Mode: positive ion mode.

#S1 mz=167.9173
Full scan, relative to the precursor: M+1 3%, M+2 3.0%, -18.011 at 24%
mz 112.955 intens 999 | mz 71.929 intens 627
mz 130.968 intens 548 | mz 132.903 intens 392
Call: Reads as inorganic or metal-containing ion. Estimated probability 0.80. Retention 0.2 min. Energy setting: 15.

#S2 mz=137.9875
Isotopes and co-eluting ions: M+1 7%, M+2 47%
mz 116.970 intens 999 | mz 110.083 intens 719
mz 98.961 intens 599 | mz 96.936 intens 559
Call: Reads as inorganic or metal-containing ion. A better scan would help confirm this. Estimated probability 0.78. Retention 0.2 min. Energy setting: 15.

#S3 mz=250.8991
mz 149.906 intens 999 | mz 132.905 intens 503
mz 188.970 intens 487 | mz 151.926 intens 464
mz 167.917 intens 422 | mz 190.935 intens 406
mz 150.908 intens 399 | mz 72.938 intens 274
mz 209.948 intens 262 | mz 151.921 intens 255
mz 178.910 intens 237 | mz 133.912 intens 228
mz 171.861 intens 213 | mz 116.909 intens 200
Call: Reads as inorganic or metal-containing ion. A better scan would help confirm this. Estimated probability 0.78. Retention 0.3 min. Energy setting: 15.

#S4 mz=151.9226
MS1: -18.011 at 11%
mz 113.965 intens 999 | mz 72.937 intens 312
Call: Reads as inorganic or metal-containing ion. A better scan would help confirm this. Estimated probability 0.72. Retention 0.3 min. Energy setting: 15.

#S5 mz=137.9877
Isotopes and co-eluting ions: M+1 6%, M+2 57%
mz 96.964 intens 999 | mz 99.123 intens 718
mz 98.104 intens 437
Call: Reads as inorganic or metal-containing ion. A better scan would help confirm this. Estimated probability 0.77. Retention 0.4 min. Energy setting: 15.

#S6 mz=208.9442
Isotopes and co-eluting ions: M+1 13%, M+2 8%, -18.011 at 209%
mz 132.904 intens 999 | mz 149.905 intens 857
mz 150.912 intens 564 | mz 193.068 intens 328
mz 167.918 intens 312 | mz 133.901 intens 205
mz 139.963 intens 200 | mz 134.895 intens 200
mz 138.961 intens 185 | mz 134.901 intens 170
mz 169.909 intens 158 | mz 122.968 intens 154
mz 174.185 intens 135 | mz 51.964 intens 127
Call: Reads as inorganic or metal-containing ion. A better scan would help confirm this. Estimated probability 0.78. Retention 0.4 min. Energy setting: 15.

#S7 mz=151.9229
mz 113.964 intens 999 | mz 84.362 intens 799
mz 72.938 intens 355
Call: Reads as inorganic or metal-containing ion. A better scan would help confirm this. Estimated probability 0.68. Retention 0.4 min. Energy setting: 15.

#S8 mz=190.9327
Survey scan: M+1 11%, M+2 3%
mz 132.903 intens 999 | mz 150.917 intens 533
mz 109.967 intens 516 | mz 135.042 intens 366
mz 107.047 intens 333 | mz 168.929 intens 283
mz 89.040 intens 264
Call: Reads as inorganic or metal-containing ion. A better scan would help confirm this. Estimated probability 0.78. Retention 0.5 min. Energy setting: 15.

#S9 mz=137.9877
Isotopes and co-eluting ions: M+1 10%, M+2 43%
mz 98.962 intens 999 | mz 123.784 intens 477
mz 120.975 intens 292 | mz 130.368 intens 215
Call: Reads as inorganic or metal-containing ion. A better scan would help confirm this. Estimated probability 0.78. Retention 0.5 min. Energy setting: 15.

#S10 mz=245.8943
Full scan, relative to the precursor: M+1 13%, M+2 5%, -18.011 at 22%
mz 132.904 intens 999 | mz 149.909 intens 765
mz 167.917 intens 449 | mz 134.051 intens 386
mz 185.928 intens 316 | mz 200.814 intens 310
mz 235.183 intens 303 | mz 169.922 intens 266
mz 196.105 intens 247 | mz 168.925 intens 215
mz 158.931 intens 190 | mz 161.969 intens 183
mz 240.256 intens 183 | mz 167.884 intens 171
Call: Reads as inorganic or metal-containing ion. A better scan would help confirm this. Estimated probability 0.78. Retention 0.5 min. Energy setting: 15.

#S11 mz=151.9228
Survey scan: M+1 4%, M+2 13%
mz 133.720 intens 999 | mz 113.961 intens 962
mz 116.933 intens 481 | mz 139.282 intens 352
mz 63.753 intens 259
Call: Reads as inorganic or metal-containing ion. A better scan would help confirm this. Estimated probability 0.78. Retention 0.5 min. Energy setting: 15.

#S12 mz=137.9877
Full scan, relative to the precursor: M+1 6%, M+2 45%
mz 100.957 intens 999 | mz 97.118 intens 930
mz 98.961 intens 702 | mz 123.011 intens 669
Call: Reads as inorganic or metal-containing ion. A better scan would help confirm this. Estimated probability 0.78. Retention 0.6 min. Energy setting: 15.

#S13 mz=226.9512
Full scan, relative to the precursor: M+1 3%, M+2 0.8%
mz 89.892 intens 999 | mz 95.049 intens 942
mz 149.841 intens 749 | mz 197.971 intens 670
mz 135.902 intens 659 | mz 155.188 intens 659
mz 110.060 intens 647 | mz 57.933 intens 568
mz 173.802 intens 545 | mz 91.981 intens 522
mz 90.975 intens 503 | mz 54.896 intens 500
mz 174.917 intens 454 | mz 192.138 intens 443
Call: Reads as salt cluster ion (C3HO4F3Na3+). A better scan would help confirm this. Estimated probability 0.95. Retention 0.6 min. Energy setting: 15.

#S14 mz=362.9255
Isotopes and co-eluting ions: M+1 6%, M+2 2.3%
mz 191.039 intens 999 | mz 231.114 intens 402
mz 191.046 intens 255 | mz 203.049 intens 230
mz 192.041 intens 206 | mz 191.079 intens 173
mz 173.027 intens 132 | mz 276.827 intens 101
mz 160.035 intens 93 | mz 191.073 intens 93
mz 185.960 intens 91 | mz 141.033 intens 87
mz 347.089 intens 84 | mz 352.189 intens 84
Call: Reads as inorganic or metal-containing ion. A better scan would help confirm this. Estimated probability 0.78. Retention 0.7 min. Energy setting: 15.

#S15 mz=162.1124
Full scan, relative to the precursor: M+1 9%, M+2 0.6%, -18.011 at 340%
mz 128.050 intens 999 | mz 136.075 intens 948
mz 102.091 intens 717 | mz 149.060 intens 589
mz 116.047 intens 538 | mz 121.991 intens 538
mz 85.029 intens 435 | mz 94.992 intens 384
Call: Tentative composition C7H16NO3+. Much of the strong signal is not assigned to this ion. Retention 0.8 min. Energy setting: 15.

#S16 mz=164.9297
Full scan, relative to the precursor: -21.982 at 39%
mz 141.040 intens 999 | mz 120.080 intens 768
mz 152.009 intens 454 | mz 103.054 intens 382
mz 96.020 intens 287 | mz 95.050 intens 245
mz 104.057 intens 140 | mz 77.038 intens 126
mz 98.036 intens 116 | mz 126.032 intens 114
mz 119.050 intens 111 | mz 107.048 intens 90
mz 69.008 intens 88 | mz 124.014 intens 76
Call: Unknown. Retention 0.9 min. Energy setting: 15.

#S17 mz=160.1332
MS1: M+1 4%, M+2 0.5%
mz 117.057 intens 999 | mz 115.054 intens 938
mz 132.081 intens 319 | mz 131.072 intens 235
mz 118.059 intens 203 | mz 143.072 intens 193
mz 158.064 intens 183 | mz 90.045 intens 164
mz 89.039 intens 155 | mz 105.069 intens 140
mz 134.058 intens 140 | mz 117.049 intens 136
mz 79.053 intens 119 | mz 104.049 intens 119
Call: Tentative composition C8H18NO2+. Much of the strong signal is not assigned to this ion. Retention 0.9 min. Energy setting: 15.

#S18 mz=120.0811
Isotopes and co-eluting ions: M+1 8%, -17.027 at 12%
mz 103.055 intens 999 (C8H7+) | mz 77.038 intens 313 (C6H5+)
mz 120.081 intens 202 (C8H10N+ precursor) | mz 118.064 intens 161
mz 91.054 intens 143 (C7H7+) | mz 102.045 intens 110
mz 68.971 intens 70 | mz 104.058 intens 70
mz 84.983 intens 50 | mz 66.974 intens 45
mz 71.047 intens 43 | mz 108.917 intens 40
mz 78.100 intens 35 | mz 88.008 intens 32
Call: The ion is C8H10N+. A better scan would help confirm this. Estimated probability 0.98. Retention 0.9 min. Energy setting: 15.

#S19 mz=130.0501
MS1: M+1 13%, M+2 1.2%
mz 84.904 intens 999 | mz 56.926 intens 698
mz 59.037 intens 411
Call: Tentative composition C5H8NO3+. Much of the strong signal is not assigned to this ion. Retention 1.0 min. Energy setting: 15.

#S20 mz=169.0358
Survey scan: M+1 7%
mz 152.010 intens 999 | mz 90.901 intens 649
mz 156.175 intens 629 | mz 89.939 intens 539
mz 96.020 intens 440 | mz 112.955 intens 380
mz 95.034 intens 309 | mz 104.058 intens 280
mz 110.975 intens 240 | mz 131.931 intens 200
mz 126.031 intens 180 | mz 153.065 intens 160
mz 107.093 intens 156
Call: The ion is C5H5N4O3+. A better scan would help confirm this. Much of the strong signal is not assigned to this ion. Retention 1.0 min. Energy setting: 15.

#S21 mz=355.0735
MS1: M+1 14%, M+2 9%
mz 177.033 intens 999 (C5H9N2O3S+) | mz 85.039 intens 905 (C3H5N2O+)
mz 152.014 intens 823 | mz 131.046 intens 776 (C4H7N2O3+)
mz 344.020 intens 729 | mz 130.048 intens 588
mz 116.006 intens 576 | mz 218.822 intens 564
mz 152.965 intens 552 | mz 207.916 intens 552
mz 179.049 intens 505 (C5H11N2O3S+) | mz 162.021 intens 495
mz 76.038 intens 494 | mz 133.052 intens 482
Call: Tentative composition C10H19N4O6S2+. Estimated probability 0.66. Retention 1.1 min. Energy setting: 15.
Possible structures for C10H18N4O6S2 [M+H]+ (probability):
  40% Cys-Gly disulfide, NC(CSSCC(N)C(=O)NCC(=O)O)C(=O)NCC(=O)O
  10% NCC(=O)NC(CSSCC(NC(=O)CN)C(=O)O)C(=O)O
  50% none of these

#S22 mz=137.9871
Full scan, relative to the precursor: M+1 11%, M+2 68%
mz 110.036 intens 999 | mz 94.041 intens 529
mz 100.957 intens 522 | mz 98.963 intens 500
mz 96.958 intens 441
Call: Reads as inorganic or metal-containing ion. A better scan would help confirm this. Estimated probability 0.78. Retention 1.4 min. Energy setting: 15.

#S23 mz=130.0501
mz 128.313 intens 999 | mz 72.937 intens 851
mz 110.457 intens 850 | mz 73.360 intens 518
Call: The ion is C5H8NO3+. A better scan would help confirm this. Much of the strong signal is not assigned to this ion. The spectrum may be mixed. Retention 1.4 min. Energy setting: 15.

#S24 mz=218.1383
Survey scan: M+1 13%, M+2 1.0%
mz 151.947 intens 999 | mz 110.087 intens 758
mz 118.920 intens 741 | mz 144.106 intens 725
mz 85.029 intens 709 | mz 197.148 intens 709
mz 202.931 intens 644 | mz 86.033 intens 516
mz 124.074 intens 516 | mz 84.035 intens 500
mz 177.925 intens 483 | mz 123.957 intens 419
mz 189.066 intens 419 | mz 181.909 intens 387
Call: Tentative composition C10H20NO4+. A better scan would help confirm this. Much of the strong signal is not assigned to this ion. Retention 1.5 min. Energy setting: 15.

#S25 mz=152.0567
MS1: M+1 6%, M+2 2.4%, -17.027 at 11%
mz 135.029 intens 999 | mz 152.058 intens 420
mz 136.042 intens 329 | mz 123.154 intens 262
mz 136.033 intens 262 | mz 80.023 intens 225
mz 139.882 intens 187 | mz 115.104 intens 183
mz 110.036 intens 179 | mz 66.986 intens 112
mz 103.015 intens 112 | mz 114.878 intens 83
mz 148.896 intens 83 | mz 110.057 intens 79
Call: Tentative composition C5H6N5O+. Retention 1.5 min. Energy setting: 15.

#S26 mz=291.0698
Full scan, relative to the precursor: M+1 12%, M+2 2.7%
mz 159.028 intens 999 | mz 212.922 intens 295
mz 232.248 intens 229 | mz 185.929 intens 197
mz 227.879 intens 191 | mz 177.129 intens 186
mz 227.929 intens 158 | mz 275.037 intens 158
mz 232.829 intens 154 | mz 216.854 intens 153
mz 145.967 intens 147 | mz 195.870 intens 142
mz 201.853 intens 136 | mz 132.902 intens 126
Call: The ion is C10H12N4NaO5+. A better scan would help confirm this. Much of the strong signal is not assigned to this ion. Retention 1.5 min. Energy setting: 15.

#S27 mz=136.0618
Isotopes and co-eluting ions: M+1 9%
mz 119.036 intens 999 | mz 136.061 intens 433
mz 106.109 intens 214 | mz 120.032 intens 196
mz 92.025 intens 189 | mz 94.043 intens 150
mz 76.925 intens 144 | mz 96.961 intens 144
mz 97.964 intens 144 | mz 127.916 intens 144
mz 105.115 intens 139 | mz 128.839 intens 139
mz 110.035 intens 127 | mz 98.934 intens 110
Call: The ion is C5H6N5+. Possibly formed in the source. Much of the strong signal is not assigned to this ion. Retention 1.7 min. Energy setting: 15.

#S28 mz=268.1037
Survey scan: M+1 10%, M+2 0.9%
mz 136.062 intens 999 (C5H6N5+) | mz 119.035 intens 164
mz 137.064 intens 78 | mz 120.039 intens 38
mz 94.042 intens 29 | mz 137.056 intens 24
mz 210.878 intens 16 | mz 95.043 intens 14
mz 92.024 intens 14 | mz 136.174 intens 11
mz 249.835 intens 10
Call: Tentatively Adenosine, Nc1ncnc2c1ncn2C1OC(CO)C(O)C1O (C10H13N5O4, [M+H]+). Likely class: Purine nucleosides. Estimated probability 0.60. Retention 1.7 min. Energy setting: 15.
Possible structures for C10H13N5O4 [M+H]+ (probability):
  60% Adenosine, Nc1ncnc2c1ncn2C1OC(CO)C(O)C1O
  9% Nc1ncnc2c1ncn2C(CO)OC(C=O)CO
  31% none of these

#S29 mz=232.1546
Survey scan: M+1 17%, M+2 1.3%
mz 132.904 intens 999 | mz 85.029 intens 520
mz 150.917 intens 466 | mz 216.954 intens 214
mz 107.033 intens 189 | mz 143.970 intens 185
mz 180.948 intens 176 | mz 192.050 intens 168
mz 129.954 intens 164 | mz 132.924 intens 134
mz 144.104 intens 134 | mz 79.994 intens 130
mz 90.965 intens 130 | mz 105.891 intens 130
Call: Tentative composition C11H22NO4+. A better scan would help confirm this. Much of the strong signal is not assigned to this ion. Retention 1.7 min. Energy setting: 15.

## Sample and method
MS platform: Waters SYNAPT G2-S
